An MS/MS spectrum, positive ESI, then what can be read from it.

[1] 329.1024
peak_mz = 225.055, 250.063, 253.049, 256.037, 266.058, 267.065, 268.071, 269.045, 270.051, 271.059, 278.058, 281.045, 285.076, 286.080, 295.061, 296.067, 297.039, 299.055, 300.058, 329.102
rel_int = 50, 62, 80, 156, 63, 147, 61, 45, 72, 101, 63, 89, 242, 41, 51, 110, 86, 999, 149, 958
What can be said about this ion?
Ion C18H17O6+, likely [M+H]+ of C18H16O6; structure open. RT 7.7 min.
Ranked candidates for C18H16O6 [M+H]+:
  3,5,6,8-tetramethoxyphenanthrene-1,4-dione, COC1=CC(=O)c2ccc3c(OC)cc(OC)c(OC)c3c2C1=O, p=0.04
  2,6,7,8-tetramethoxyphenanthrene-1,4-dione, COC1=CC(=O)c2c(ccc3c(OC)c(OC)c(OC)cc23)C1=O, p=0.04
  4'-Hydroxy-5,6,7-trimethoxyflavone, COc1cc2oc(-c3ccc(O)cc3)cc(=O)c2c(OC)c1OC, p=0.03
  not listed, p=0.89
Peak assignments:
  225.055: C14H9O3+
  253.049: C15H9O4+
  267.065: C16H11O4+
  269.045: C15H9O5+
  271.059: C15H11O5+
  281.045: C16H9O5+
  285.076: C16H13O5+
  295.061: C17H11O5+
  299.055: C16H11O6+
  329.102: C18H17O6+ (precursor)

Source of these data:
Source: Photorhabdus or Xenorhabdus
Mass spectrometer: impact
Preparation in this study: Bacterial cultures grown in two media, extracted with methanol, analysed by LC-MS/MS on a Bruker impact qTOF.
This injection: method: Bruker impact qTOF LC-MS/MS; material: bacterial culture extract; extract: methanol
Study: PhotoXeno Thai screen
Keywords: Thailand, Bacteria, Xenorhabdus, Photorhabdus
